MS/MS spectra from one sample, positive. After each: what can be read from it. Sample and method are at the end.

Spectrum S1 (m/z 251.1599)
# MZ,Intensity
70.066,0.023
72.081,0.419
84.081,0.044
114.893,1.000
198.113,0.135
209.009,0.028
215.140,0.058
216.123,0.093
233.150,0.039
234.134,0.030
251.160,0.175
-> Ion C10H23N2O5+, likely [M+H]+ of C10H22N2O5; structure open. Some main peaks are unassigned, so the spectrum may be mixed. It comes off at 0.2 min.

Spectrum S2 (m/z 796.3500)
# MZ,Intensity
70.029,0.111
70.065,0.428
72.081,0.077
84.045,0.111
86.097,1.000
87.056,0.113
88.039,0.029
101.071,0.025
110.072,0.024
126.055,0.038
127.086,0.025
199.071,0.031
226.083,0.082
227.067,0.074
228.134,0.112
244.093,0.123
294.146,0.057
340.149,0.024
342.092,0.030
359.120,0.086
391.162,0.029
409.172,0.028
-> By mass alone: 87.056 C3H7N2O+, 86.097 C5H12N+, 84.045 C4H6NO+, 72.081 C4H10N+, 70.065 C4H8N+, 70.029 C3H4NO+. It comes off at 2.4 min.

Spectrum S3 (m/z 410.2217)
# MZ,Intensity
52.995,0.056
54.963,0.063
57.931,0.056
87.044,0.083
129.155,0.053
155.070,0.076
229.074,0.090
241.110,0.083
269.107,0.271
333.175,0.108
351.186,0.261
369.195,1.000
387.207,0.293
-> By mass alone: 155.070 C8H11O3+, 87.044 C4H7O2+. It comes off at 4.4 min.

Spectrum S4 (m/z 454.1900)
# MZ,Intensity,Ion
70.029,0.155,C3H4NO+
70.065,0.750,C4H8N+
71.069,0.084,
84.045,0.188,C4H6NO+
86.097,1.000,C5H12N+
87.056,0.030,
98.060,0.055,C5H8NO+
129.102,0.062,C6H13N2O+
157.097,0.064,C7H13N2O2+
167.119,0.036,
244.130,0.068,
294.145,0.196,C14H20N3O4+
311.773,0.035,
324.843,0.036,
391.161,0.129,
404.721,0.045,
405.707,0.040,
-> Best ion formula, uncertain: C17H29N5NaO8+. This ion alone may not settle the call. It comes off at 1.1 min.

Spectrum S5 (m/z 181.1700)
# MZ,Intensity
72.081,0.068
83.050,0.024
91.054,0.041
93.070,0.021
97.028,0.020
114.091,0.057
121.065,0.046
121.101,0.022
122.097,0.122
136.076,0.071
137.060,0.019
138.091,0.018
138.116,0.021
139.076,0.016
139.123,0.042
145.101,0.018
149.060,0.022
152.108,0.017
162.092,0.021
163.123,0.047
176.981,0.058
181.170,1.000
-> Ion C11H21N2+, likely [M+H]+ of C11H20N2; structure open. It comes off at 3.0 min.

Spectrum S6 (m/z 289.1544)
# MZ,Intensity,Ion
68.961,0.039,
70.065,0.043,C4H8N+
90.977,0.105,
95.864,0.041,
120.080,0.161,C8H10N+
135.092,0.097,C8H11N2+
153.103,0.093,C8H13N2O+
160.111,0.050,C11H14N+
171.880,0.050,
289.155,1.000,C16H21N2O3+ (precursor)
-> Best ion formula, uncertain: C16H21N2O3+. It comes off at 3.6 min.

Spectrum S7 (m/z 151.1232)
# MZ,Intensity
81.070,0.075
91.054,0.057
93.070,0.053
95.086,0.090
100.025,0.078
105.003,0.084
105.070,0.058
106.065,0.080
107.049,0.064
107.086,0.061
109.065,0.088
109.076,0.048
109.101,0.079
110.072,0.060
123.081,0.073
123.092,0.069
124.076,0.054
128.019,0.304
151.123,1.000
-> Best ion formula, uncertain: C9H15N2+. The call may need more than this one scan. It comes off at 3.5 min.

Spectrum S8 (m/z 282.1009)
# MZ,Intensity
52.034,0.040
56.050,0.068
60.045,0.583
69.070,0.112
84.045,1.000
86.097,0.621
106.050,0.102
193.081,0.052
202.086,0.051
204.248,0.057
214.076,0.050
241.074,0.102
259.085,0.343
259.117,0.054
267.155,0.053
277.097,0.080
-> Formula candidates: C10H20NO6S+ (61% of fragment height); C13H17ClN3O2+ (63% of fragment height). By mass alone: 106.050 C3H8NO3+, 86.097 C5H12N+, 84.045 C4H6NO+, 69.070 C5H9+, 60.045 C2H6NO+, 56.050 C3H6N+. It comes off at 3.7 min.

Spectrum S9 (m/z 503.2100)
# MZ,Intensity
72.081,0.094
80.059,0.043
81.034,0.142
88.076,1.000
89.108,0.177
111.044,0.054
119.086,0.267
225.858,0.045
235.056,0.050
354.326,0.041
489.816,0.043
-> Formula candidates: C19H31N6O10+ (79% of fragment height). By mass alone: 119.086 C9H11+, 111.044 C6H7O2+, 89.108 C4H13N2+, 88.076 C4H10NO+, 81.034 C5H5O+, 72.081 C4H10N+. It comes off at 5.5 min.

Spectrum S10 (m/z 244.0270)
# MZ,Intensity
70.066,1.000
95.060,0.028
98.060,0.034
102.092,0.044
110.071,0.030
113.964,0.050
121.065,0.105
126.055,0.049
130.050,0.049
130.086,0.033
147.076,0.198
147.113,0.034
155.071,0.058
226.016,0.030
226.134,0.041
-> Formula candidates: C9H10NO5S+ (57% of fragment height). Top candidate: [M+H]+ of C9H9NO5S. Under C9H10NO5S+: assigned ions: 130.050 C5H8NO3+, 126.055 C6H8NO2+, 121.065 C8H9O+, 113.964 C3NO2S+. It comes off at 1.2 min.

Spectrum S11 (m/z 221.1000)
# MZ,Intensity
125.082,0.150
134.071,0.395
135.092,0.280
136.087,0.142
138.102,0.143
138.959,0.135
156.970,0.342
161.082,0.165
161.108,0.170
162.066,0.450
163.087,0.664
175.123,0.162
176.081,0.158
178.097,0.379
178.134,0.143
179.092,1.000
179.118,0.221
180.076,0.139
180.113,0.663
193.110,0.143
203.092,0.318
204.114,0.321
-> By mass alone: 161.108 C10H13N2+, 136.087 C7H10N3+, 125.082 C5H9N4+. It comes off at 11.7 min.

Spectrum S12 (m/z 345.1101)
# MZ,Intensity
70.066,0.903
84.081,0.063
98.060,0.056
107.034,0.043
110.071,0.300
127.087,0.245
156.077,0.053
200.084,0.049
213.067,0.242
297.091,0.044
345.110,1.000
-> Precursor loses C5H8O4 to 213.067. By mass alone: 127.087 C6H11N2O+, 110.071 C5H8N3+, 98.060 C5H8NO+, 84.081 C5H10N+, 70.066 C4H8N+. It comes off at 1.2 min.

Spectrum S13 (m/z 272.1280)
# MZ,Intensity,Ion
84.960,0.278,
98.060,0.063,C5H8NO+
115.054,0.069,C9H7+
135.044,0.281,C8H7O2+
143.049,0.058,C10H7O+
171.043,0.048,
174.900,0.137,
192.911,0.281,
201.055,1.000,C12H9O3+ (C4H9N lost)
202.058,0.048,
210.921,0.148,
220.906,0.036,
248.901,0.181,
266.912,0.124,
272.128,0.448,C16H18NO3+ (precursor)
-> Ion formula C16H18NO3+; adduct and structure open. Likely class: Benzodioxoles. This scan alone may not settle the call. It comes off at 4.9 min.

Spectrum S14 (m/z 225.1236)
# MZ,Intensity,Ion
70.066,0.194,C4H8N+
72.081,0.328,C4H10N+
84.081,0.044,C5H10N+
94.029,0.054,C5H4NO+
120.081,0.079,C8H10N+
137.060,0.045,C8H9O2+ (C3H8N2O lost)
147.092,0.336,C9H11N2+ (C2H6O3 lost)
154.087,0.044,C8H12NO2+ (C3H5NO lost)
161.108,0.071,C10H13N2+ (CH2O2 + H2O lost)
163.087,0.066,C9H11N2O+ (C2H6O2 lost)
165.056,0.041,C9H9O3+ (C2H8N2 lost)
165.103,0.066,C9H13N2O+ (C2H4O2 lost)
175.088,0.042,C10H11N2O+ (CH6O2 lost)
177.102,0.041,C10H13N2O+ (CH4O2 lost)
179.155,0.065,
183.113,0.046,C9H15N2O2+ (C2H2O lost)
189.102,0.499,C11H13N2O+ (2 H2O lost)
193.097,0.223,C10H13N2O2+ (CH4O lost)
207.066,0.050,
207.114,0.474,C11H15N2O2+ (H2O lost)
207.149,1.000,
225.125,0.537,C11H17N2O3+ (precursor)
-> Ion formula C11H17N2O3+; adduct and structure open. It comes off at 2.2 min.

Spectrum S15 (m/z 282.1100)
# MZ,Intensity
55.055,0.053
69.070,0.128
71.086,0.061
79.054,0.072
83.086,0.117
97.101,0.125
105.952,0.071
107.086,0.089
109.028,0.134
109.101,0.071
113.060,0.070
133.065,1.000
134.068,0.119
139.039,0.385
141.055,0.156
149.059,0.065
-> Formula candidates: C10H21NO6P+ (85% of fragment height); C15H17NNaO3+ (85% of fragment height). Top candidate: [M+H]+ of C10H20NO6P. Under C10H21NO6P+: fragments: 149.059 C9H9O2+, 141.055 C7H9O3+, 139.039 C7H7O3+, 133.065 C9H9O+, 113.060 C6H9O2+, 109.101 C8H13+, 109.028 C6H5O2+, 107.086 C8H11+, 97.101 C7H13+, 83.086 C6H11+, 79.054 C6H7+, 71.086 C5H11+, 69.070 C5H9+, 55.055 C4H7+. It comes off at 5.7 min.

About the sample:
Organism: Homo sapiens
Instrument: Q Exactive
Time: 12:00 h
Extract: 80% methanol
Material: saliva
Project: SEED - Saliva Dataset
Tags: saliva, human, SEED
MassIVE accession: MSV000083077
